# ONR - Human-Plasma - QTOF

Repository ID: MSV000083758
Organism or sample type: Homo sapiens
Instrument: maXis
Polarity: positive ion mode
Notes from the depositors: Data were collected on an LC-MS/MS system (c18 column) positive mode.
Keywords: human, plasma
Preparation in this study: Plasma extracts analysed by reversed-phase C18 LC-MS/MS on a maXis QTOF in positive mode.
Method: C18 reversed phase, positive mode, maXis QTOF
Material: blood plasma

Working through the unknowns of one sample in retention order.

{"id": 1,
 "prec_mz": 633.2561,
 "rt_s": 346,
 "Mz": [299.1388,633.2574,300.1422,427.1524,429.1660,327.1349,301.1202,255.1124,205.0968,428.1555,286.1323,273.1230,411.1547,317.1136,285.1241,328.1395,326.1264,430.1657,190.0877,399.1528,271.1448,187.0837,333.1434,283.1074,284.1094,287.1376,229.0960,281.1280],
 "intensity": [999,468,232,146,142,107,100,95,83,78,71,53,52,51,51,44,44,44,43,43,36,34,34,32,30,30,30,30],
 "annotation": ["C17H19N2O3+","precursor","","","C22H25N2O7+","C18H19N2O4+","","C15H15N2O2+","C11H13N2O2+","","C19H16N3+","C15H17N2O3+","C22H23N2O6+","C16H17N2O5+","C16H17N2O3+","","","C26H24NO5+","","","","","","","","","",""]}
Interpretation: Tentative composition C33H37N4O9+.

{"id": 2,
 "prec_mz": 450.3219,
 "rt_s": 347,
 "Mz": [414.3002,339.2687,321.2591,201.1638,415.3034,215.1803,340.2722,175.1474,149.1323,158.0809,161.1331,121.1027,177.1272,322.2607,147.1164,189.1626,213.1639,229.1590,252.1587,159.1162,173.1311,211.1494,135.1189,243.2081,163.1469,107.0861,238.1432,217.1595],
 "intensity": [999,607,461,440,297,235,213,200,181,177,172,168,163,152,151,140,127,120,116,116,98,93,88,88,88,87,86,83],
 "annotation": ["C26H40NO3+","C24H35O+","","C15H21+","","","","C13H19+","C11H17+","C7H12NO3+","C12H17+","","C12H17O+","","C11H15+","","C16H21+","C16H21O+","C14H22NO3+","C12H15+","","","","","","C8H11+","C13H20NO3+",""]}
Interpretation: Likely Glycoursodeoxycholic acid, CC(CCC(=O)NCC(=O)O)C1CCC2C3C(O)CC4CC(O)CCC4(C)C3CCC12C (C26H43NO5, [M+H]+). Class: Steroids and steroid derivatives.
Possible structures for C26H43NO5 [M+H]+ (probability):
  84% Glycoursodeoxycholic acid, CC(CCC(=O)NCC(=O)O)C1CCC2C3C(O)CC4CC(O)CCC4(C)C3CCC12C
  3% glycodeoxycholic acid, CC(CCC(=O)NCC(=O)O)C1CCC2C3CCC4CC(O)CCC4(C)C3CC(O)C12C
  13% not listed

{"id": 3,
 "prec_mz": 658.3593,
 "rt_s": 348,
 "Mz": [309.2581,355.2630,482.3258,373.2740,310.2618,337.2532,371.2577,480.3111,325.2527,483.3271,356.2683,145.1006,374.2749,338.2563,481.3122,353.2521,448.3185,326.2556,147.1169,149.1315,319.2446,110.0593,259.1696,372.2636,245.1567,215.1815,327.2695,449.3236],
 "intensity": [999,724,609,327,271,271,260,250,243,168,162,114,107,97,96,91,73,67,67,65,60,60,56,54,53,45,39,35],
 "annotation": ["C23H33+","C24H35O2+","C30H44NO4+","C24H37O3+","","C24H33O+","C24H35O3+","C30H42NO4+","C23H33O+","","","C11H13+","","","","C17H37O7+","","","C11H15+","C11H17+","","C6H8NO+","C17H23O2+","","","","",""]}
Interpretation: Tentative composition C36H52NO10+. A better scan would help confirm this.
Possible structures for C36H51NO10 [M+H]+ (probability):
  11% CC(CCC(=O)Nc1ccc(OC2OC(C(=O)O)C(O)C(O)C2O)cc1)C1CCC2C3CCC4CC(O)CCC4(C)C3CC(=O)C12C (in silico)
  89% not listed

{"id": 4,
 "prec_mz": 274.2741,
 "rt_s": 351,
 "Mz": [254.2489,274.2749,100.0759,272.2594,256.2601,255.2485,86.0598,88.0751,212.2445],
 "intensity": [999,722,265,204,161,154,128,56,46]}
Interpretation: The ion is C16H36NO2+.

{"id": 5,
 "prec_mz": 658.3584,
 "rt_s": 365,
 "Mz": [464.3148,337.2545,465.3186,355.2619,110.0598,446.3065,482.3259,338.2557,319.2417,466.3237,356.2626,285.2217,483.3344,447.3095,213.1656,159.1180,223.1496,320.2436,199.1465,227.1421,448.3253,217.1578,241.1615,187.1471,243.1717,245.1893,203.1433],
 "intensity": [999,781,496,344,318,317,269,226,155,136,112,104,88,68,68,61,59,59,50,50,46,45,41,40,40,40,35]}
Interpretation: Neutral losses: C6H8O6 to 482.3259. Small ions: 110.0598 C6H8NO+. Formula: undetermined. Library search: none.

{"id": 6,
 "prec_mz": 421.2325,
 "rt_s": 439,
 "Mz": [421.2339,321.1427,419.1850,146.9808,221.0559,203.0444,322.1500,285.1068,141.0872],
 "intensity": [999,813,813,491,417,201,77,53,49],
 "annotation": ["precursor","C12H27NaO6P+","","C2H5NaO4P+","","C6H13NaO4P+","","",""]}
Interpretation: Likely Tri(butoxyethyl)phosphate, CCCCOCCOP(=O)(OCCOCCCC)OCCOCCCC (C18H39O7P, [M+Na]+). Class: Organic phosphoric acids and derivatives. A better scan would help confirm this.
Possible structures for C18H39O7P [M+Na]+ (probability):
  83% Tri(butoxyethyl)phosphate, CCCCOCCOP(=O)(OCCOCCCC)OCCOCCCC
  17% not listed

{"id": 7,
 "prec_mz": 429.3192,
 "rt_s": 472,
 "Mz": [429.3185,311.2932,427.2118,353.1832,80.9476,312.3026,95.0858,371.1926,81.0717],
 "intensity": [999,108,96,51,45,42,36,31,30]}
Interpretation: The ion is C24H45O6+. A better scan would help confirm this.

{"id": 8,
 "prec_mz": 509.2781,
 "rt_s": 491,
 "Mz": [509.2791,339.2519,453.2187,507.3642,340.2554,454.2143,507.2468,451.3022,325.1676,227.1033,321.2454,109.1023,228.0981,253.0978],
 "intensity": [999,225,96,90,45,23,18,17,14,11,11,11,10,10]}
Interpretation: Tentative composition C29H43NaO4P+. Another ion of the same compound would help confirm this.

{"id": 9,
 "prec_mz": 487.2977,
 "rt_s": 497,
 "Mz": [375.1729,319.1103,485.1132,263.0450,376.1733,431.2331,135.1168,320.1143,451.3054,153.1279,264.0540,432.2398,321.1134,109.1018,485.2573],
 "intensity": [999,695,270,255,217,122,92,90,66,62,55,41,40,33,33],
 "annotation": ["C21H28O4P+","C17H20O4P+","","","","C25H36O4P+","C10H15+","","","C10H17O+","","","","",""]}
Interpretation: [M+H]+ of C29H43O4P; best candidate, uncertain: CC(C)(C)c1cc2c(c(C(C)(C)C)c1)OP(=O)(O)Oc1c(cc(C(C)(C)C)cc1C(C)(C)C)C2. Class: Organic phosphoric acids and derivatives.
Possible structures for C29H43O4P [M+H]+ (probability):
  58% CC(C)(C)c1cc2c(c(C(C)(C)C)c1)OP(=O)(O)Oc1c(cc(C(C)(C)C)cc1C(C)(C)C)C2
  42% not listed

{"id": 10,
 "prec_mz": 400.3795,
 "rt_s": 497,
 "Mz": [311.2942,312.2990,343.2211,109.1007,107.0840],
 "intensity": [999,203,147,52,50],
 "annotation": ["C20H39O2+","","","C8H13+",""]}
Interpretation: Tentative composition C24H50NO3+.
Possible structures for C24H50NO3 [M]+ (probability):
  45% 2-hydroxyethyl-dimethyl-(2-octadecanoyloxyethyl)azanium, CCCCCCCCCCCCCCCCCC(=O)OCC[N+](C)(C)CCO
  55% not listed

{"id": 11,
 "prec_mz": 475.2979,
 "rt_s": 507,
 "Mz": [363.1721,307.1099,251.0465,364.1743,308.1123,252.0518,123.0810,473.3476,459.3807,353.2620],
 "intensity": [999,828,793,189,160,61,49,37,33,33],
 "annotation": ["C20H28O4P+","C16H20O4P+","C12H12O4P+","","","","C8H11O+","","",""]}
Interpretation: Likely formula C28H43O4P ([M+H]+, ion C28H44O4P+). Class: Organic phosphoric acids and derivatives.
Possible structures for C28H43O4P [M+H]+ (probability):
  30% bis(2,4-ditert-butylphenyl) hydrogen phosphate, CC(C)(C)c1ccc(OP(=O)(O)Oc2ccc(C(C)(C)C)cc2C(C)(C)C)c(C(C)(C)C)c1
  7% bis(2,6-ditert-butylphenyl) hydrogen phosphate, CC(C)(C)c1cccc(C(C)(C)C)c1OP(=O)(O)Oc1c(C(C)(C)C)cccc1C(C)(C)C
  4% CC(C)(C)CC(C)(C)c1ccc(OP(=O)(O)Oc2ccc(C(C)(C)CC(C)(C)C)cc2)cc1
  3% bis(3,5-ditert-butylphenyl) hydrogen phosphate, CC(C)(C)c1cc(OP(=O)(O)Oc2cc(C(C)(C)C)cc(C(C)(C)C)c2)cc(C(C)(C)C)c1
  56% not listed

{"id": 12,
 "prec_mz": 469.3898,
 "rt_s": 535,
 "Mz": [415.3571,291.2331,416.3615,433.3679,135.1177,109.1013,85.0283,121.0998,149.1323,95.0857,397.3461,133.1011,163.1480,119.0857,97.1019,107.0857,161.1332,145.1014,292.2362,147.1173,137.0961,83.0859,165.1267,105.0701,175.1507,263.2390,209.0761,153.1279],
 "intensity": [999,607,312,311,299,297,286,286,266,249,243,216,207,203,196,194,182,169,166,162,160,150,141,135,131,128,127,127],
 "annotation": ["C28H47O2+","","","C28H49O3+","","C8H13+","C4H5O2+","","C11H17+","C7H11+","C28H45O+","C10H13+","C12H19+","C9H11+","C7H13+","C8H11+","C12H17+","C11H13+","","C11H15+","C9H13O+","C6H11+","C11H17O+","C8H9+","","","","C10H17O+"]}
Interpretation: Tentative composition C28H53O5+.

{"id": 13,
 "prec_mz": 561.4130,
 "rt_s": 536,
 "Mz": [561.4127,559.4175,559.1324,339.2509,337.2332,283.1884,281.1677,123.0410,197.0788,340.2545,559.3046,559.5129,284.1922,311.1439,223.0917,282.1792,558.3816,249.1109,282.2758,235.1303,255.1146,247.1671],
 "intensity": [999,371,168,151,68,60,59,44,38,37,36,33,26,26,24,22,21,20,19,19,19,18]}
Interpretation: Tentative composition C34H57O6+. A better scan would help confirm this.

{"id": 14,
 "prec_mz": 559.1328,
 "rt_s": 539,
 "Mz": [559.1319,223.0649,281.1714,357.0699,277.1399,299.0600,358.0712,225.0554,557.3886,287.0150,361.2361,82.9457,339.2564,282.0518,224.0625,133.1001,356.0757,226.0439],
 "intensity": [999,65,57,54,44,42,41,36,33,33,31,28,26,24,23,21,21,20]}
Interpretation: Reads as siloxane background ion. A better scan would help confirm this.

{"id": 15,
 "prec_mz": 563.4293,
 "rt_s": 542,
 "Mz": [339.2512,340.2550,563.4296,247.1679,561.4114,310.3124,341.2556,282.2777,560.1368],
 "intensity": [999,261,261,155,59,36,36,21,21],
 "annotation": ["","","precursor","C16H23O2+","","","","",""]}
Interpretation: Tentative composition C32H60NaO6+. A better scan would help confirm this.

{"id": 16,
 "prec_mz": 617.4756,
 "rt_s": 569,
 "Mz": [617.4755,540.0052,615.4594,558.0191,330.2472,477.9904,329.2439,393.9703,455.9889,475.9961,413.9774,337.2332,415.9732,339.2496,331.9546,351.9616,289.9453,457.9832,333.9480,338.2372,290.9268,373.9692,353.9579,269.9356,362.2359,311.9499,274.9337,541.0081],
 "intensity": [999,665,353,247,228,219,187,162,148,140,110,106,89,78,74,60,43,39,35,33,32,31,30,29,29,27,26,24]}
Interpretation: Tentative composition C36H66NaO6+. A better scan would help confirm this. Much of the strong signal is not assigned to this ion.

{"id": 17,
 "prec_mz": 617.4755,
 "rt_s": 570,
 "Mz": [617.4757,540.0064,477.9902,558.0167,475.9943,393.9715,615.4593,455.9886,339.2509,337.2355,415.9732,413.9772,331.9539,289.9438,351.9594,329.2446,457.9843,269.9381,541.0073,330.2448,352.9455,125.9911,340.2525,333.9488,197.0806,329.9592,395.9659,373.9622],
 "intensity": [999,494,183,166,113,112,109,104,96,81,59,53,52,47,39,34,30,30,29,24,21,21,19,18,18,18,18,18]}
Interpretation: Tentative composition C36H66NaO6+. A better scan would help confirm this. Much of the strong signal is not assigned to this ion.

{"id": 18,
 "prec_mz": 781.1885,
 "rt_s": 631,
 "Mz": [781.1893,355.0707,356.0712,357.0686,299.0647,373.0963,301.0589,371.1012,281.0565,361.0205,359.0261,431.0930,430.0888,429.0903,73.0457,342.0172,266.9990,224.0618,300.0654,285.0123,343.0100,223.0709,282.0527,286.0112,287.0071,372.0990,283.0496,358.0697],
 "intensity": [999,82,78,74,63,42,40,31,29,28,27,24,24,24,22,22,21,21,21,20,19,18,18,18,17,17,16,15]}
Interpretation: Reads as siloxane background ion. A better scan would help confirm this.

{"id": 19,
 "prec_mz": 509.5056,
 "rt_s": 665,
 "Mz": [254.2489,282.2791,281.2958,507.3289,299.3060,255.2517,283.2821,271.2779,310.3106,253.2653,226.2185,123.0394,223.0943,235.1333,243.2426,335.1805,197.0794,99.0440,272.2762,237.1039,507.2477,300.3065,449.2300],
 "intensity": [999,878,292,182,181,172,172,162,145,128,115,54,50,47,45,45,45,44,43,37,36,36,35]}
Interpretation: Tentative composition C32H65N2O2+. A better scan would help confirm this.
